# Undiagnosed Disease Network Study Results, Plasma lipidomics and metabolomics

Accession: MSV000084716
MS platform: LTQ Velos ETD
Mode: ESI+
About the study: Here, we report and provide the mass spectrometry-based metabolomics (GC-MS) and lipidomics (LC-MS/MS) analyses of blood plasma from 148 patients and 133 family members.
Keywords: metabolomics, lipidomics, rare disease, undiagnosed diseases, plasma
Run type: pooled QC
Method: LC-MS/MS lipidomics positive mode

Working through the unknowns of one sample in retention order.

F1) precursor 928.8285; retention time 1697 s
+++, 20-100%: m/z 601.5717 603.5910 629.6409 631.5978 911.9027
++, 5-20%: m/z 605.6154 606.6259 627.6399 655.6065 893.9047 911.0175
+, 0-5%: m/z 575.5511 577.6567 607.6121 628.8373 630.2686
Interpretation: Tentative composition C59H110NO6+. This scan alone may not settle the call.

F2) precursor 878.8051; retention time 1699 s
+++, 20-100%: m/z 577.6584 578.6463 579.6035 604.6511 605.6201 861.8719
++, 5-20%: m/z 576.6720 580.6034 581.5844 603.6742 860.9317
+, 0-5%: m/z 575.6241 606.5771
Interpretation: Tentative composition C55H106NO6+. The selected precursor is its M+2 isotope peak.

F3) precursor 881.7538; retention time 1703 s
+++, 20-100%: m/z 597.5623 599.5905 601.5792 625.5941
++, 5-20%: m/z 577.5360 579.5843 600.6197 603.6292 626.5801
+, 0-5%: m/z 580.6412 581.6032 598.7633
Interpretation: The ion is C55H102NaO6+. This scan alone may not settle the call.

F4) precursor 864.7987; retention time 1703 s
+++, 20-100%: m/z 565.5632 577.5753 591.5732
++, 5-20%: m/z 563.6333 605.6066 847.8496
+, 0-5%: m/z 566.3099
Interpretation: Tentative composition C54H106NO6+. This scan alone may not settle the call.

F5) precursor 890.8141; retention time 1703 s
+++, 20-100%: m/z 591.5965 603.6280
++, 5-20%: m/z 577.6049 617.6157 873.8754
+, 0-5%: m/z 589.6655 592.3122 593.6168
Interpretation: The ion is C56H108NO6+. This scan alone may not settle the call.

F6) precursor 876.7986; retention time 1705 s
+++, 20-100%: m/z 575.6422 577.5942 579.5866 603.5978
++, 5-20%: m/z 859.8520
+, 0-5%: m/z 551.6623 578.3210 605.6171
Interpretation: The ion is C55H106NO6+. This scan alone may not settle the call.

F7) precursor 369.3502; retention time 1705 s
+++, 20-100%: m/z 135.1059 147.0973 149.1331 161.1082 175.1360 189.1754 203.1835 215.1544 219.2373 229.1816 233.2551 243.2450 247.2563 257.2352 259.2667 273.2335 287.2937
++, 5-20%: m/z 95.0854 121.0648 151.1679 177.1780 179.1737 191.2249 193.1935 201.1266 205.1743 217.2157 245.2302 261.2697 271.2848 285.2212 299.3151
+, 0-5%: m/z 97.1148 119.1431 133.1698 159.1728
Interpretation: Tentative composition C27H45+. This scan alone may not settle the call. Some main peaks are unassigned, so the spectrum may be mixed.

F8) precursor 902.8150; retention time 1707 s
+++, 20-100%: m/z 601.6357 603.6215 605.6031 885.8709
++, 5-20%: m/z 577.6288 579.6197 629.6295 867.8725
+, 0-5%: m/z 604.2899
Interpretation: Tentative composition C57H108NO6+.

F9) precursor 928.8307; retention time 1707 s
+++, 20-100%: m/z 605.5992 [C44H77+] 627.6048 [C43H79O2+] 629.5948 911.8652
++, 5-20%: m/z 577.5558 [C38H73O3+] 599.5453 601.5554 [C40H73O3+] 603.6037 [C41H79O2+] 631.6116 655.6119 893.8510
+, 0-5%: m/z 289.2380 579.5895 633.6280
Interpretation: Tentative composition C59H110NO6+.

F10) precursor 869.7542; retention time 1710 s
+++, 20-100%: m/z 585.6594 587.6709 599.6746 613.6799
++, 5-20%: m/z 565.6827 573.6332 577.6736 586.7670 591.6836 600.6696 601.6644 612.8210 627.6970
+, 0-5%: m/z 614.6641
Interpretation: The ion is C54H102NaO6+. This scan alone may not settle the call.

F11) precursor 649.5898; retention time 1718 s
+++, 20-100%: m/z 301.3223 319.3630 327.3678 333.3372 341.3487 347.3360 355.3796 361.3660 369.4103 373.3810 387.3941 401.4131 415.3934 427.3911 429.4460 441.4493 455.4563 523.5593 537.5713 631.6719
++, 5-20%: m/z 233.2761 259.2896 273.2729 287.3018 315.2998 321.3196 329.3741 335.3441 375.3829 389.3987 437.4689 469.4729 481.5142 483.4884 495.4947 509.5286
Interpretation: Tentative composition C45H77O2+. This scan alone may not settle the call. Some main peaks are unassigned, so the spectrum may be mixed.

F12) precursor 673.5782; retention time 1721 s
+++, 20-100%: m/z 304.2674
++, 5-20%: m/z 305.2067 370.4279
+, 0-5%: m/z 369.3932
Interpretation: The ion is C45H76NaO2+. The selected precursor is its M+2 isotope peak.

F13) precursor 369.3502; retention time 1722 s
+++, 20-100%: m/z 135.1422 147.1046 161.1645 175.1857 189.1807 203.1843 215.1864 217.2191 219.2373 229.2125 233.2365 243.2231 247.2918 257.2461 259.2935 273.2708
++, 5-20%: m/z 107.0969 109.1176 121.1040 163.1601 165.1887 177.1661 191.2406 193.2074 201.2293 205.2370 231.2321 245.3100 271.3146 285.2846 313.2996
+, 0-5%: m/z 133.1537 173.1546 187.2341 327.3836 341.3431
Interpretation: Tentative composition C27H45+. This scan alone may not settle the call. Some main peaks are unassigned, so the spectrum may be mixed.

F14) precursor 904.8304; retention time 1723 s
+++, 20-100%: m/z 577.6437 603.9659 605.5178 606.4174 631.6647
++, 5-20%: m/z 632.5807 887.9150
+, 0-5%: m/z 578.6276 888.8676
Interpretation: Tentative composition C57H110NO6+.

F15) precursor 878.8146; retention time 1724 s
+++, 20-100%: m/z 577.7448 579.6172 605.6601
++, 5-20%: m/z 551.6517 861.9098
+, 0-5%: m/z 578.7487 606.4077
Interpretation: Tentative composition C55H108NO6+.

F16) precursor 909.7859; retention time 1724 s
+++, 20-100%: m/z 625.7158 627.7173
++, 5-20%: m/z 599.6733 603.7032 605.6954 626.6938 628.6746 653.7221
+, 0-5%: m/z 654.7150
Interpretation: The ion is C57H106NaO6+. This scan alone may not settle the call.
